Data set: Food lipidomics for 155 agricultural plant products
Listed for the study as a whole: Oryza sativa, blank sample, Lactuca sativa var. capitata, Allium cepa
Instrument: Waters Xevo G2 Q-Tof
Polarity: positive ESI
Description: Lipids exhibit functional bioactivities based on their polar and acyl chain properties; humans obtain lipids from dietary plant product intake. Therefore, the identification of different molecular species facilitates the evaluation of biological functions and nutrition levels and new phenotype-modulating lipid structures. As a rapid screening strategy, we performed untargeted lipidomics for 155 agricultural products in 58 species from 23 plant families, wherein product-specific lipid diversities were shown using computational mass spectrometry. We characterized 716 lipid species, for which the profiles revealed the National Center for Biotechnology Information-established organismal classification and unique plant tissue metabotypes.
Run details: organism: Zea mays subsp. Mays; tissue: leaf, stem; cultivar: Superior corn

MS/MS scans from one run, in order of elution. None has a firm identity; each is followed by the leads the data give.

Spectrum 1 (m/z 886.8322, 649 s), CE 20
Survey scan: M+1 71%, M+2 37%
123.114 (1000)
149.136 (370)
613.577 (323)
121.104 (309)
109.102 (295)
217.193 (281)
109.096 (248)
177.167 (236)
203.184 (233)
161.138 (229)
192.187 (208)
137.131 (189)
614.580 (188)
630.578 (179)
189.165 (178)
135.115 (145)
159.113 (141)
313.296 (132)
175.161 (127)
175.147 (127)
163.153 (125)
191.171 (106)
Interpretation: By mass alone: 109.102 C8H13+.

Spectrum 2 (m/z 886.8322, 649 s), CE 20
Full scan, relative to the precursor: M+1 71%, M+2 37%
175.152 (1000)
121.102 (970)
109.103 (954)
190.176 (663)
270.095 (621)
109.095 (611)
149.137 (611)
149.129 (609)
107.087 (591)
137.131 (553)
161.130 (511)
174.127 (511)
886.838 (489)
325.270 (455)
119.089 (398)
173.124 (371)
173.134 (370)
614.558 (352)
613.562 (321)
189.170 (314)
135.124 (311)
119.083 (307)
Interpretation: By mass alone: 174.127 C12H16N+.

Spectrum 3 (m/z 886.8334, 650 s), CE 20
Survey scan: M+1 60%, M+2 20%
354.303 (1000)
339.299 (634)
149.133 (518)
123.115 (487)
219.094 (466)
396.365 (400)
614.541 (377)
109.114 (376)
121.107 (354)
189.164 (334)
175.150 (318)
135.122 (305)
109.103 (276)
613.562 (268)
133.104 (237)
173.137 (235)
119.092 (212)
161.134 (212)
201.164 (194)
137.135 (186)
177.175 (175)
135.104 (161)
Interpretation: By mass alone: 149.133 C11H17+.

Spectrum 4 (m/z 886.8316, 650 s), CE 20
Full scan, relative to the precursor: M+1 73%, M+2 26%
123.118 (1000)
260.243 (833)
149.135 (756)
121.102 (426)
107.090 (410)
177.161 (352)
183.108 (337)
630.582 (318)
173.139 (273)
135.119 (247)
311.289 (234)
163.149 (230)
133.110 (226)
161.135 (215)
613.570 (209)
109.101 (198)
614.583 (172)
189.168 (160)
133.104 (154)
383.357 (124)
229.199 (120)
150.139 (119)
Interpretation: By mass alone: 173.139 C7H17N4O+, 163.149 C12H19+, 123.118 C9H15+, 121.102 C9H13+, 109.101 C8H13+.

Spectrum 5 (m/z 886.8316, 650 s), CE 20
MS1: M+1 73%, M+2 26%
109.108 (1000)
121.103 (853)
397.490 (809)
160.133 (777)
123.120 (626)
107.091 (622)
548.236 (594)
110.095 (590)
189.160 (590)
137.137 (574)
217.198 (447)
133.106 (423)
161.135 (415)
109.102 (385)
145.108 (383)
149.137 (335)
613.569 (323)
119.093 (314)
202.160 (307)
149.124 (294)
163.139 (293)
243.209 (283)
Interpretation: By mass alone: 145.108 C5H13N4O+, 109.102 C8H13+.

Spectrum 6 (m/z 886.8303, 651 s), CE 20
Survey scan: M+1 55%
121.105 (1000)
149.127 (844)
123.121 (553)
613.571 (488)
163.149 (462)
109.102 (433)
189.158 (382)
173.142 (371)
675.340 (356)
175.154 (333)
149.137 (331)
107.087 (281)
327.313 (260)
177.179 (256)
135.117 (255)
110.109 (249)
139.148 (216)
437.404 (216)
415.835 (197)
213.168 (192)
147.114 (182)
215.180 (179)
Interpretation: By mass alone: 163.149 C12H19+, 139.148 C10H19+, 135.117 C10H15+.

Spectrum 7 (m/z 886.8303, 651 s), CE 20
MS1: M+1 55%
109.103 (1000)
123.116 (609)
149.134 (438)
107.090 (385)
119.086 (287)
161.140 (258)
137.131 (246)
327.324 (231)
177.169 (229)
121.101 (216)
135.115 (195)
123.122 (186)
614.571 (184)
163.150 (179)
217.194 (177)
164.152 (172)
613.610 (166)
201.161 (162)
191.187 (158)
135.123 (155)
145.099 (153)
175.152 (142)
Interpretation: By mass alone: 161.140 C6H17N4O+, 123.116 C9H15+, 121.101 C9H13+, 119.086 C9H11+.

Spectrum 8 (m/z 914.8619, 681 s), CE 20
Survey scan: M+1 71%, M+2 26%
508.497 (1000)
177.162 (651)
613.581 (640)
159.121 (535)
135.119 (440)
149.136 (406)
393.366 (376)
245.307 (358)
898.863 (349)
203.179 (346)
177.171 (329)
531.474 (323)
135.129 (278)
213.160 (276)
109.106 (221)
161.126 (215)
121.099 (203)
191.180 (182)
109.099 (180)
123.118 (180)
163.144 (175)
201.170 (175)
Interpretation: By mass alone: 163.144 C7H19N2O2+, 123.118 C9H15+.

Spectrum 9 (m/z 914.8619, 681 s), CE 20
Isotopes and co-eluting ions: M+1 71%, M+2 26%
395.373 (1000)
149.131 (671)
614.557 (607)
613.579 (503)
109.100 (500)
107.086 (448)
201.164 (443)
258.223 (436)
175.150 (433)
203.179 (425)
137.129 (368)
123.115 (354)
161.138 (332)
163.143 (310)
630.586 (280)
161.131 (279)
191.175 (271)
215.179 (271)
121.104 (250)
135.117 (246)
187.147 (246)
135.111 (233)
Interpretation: By mass alone: 135.117 C10H15+, 107.086 C8H11+.

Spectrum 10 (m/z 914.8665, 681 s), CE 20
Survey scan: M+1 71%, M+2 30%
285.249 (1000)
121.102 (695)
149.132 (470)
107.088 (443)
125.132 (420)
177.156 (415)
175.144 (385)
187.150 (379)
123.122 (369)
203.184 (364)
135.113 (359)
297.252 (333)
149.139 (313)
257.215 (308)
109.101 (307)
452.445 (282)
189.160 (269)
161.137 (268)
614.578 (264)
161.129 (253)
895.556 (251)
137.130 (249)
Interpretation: By mass alone: 149.139 C5H17N4O+, 149.132 C11H17+, 125.132 C9H17+, 121.102 C9H13+, 109.101 C8H13+.

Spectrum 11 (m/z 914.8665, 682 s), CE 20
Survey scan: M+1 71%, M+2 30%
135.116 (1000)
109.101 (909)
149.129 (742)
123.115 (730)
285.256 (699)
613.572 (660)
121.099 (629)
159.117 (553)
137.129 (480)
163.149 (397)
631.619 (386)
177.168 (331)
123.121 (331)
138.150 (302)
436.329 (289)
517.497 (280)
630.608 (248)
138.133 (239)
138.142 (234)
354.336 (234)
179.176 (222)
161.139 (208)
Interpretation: By mass alone: 163.149 C12H19+, 161.139 C6H17N4O+, 159.117 C12H15+, 135.116 C10H15+, 109.101 C8H13+.

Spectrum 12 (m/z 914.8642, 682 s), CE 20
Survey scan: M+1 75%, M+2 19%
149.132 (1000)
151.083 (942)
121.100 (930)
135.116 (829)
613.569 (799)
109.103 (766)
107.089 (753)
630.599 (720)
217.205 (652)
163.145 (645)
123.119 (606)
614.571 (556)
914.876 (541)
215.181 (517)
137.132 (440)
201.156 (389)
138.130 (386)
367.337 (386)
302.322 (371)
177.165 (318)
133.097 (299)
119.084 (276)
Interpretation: By mass alone: 149.132 C11H17+, 137.132 C10H17+.

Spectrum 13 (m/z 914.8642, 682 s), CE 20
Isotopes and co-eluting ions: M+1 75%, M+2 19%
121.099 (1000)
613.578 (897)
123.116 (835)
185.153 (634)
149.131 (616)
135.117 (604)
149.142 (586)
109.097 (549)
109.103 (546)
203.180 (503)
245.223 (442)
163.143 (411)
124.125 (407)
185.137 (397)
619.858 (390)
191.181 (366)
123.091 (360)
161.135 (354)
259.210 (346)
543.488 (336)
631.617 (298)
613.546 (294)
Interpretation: Best ion formula, uncertain: C63H112NO2+. Some main peaks are unassigned, so the spectrum may be mixed.

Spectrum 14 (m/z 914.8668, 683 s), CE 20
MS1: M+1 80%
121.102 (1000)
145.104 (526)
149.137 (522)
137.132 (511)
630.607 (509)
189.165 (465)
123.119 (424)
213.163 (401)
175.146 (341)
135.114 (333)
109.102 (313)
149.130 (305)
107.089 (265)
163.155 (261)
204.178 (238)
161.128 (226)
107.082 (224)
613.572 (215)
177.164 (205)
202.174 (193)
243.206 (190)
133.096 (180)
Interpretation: Tentatively the lipid CE 36:4 (C63H108O2, [M+NH4]+). Some main peaks are unassigned, so the spectrum may be mixed.

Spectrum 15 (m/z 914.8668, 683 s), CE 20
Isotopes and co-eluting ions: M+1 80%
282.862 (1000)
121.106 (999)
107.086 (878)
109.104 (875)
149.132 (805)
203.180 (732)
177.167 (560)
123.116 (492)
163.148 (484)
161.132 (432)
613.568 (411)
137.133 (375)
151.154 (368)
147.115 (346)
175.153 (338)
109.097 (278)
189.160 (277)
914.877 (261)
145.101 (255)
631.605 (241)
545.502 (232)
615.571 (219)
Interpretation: Best ion formula, uncertain: C63H112NO2+. Confidence 0.58.
Peak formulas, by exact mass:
  914.877 = C63H112NO2+ (precursor)
  631.605 = C45H77N+•
  615.571 = C44H73N+•
  613.568 = C45H73+
  203.180 = C15H23+
  163.148 = C12H19+
  161.132 = C12H17+
  149.132 = C11H17+
  145.101 = C11H13+
  137.133 = C10H17+
  123.116 = C9H15+
  107.086 = C8H11+

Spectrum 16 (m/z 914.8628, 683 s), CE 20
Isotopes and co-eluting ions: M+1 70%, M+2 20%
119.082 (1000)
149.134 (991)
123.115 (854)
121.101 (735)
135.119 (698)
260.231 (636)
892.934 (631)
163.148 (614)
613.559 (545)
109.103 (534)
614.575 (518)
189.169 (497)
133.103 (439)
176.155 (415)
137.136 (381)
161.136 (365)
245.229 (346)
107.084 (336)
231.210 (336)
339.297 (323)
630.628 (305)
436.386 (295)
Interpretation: By mass alone: 163.148 C12H19+, 121.101 C9H13+.

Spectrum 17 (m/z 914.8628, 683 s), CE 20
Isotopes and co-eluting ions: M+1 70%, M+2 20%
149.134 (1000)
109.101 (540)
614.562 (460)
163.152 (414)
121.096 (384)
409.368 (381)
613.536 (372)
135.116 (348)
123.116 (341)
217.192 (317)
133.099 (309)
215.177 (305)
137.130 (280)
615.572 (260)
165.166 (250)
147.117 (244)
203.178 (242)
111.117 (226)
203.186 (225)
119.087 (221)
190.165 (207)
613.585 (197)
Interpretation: By mass alone: 147.117 C11H15+, 135.116 C10H15+, 123.116 C9H15+, 121.096 C4H13N2O2+, 111.117 C8H15+, 109.101 C8H13+.

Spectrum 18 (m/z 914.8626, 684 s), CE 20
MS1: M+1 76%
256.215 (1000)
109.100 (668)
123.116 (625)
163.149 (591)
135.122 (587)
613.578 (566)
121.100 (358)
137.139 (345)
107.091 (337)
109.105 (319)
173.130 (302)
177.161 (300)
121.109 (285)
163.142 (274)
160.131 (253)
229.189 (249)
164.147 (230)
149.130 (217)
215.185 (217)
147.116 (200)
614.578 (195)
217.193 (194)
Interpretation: By mass alone: 163.149 C12H19+, 147.116 C11H15+, 123.116 C9H15+, 121.100 C9H13+.

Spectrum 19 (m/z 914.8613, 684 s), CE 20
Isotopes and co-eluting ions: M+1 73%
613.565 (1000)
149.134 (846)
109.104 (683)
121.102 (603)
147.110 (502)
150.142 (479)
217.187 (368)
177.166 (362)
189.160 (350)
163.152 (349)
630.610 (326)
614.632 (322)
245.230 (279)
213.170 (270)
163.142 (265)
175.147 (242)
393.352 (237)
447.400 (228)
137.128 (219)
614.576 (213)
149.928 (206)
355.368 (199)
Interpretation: Unknown.

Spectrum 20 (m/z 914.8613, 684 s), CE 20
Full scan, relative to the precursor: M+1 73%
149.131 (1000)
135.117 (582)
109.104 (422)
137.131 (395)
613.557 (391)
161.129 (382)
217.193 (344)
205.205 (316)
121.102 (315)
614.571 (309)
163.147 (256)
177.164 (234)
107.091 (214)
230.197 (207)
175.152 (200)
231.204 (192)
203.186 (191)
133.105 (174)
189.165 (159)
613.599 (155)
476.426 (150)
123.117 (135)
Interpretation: By mass alone: 163.147 C12H19+, 135.117 C10H15+, 123.117 C9H15+, 121.102 C9H13+.

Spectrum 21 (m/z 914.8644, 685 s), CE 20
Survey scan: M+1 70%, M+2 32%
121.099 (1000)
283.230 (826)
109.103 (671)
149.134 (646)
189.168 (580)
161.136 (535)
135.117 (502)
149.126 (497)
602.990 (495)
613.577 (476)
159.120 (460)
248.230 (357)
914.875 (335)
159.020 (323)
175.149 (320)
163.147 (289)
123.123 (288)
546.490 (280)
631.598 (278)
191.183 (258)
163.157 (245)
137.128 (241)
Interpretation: By mass alone: 163.147 C12H19+, 135.117 C10H15+.

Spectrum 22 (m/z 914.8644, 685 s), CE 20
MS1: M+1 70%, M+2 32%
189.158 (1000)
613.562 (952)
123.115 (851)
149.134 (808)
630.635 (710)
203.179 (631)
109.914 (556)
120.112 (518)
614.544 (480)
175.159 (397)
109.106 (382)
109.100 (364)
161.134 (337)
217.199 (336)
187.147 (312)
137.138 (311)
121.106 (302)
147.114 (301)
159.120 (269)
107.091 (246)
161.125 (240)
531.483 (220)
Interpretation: Unassigned.

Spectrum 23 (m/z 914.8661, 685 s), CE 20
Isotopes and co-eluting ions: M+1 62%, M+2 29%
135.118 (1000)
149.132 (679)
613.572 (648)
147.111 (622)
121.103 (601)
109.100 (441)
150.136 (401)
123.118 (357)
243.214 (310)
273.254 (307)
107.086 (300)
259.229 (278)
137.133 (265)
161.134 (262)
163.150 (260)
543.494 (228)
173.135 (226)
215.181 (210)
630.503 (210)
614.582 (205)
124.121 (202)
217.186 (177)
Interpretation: By mass alone: 149.132 C11H17+, 137.133 C10H17+, 135.118 C10H15+, 107.086 C8H11+.

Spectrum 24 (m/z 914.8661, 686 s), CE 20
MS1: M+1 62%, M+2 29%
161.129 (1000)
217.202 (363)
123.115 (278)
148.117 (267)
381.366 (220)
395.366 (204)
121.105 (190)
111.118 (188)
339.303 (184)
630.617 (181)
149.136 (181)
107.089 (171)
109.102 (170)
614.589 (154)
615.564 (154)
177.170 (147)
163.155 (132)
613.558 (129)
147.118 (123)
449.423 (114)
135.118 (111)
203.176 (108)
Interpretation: By mass alone: 163.155 C6H19N4O+, 135.118 C10H15+, 109.102 C8H13+.
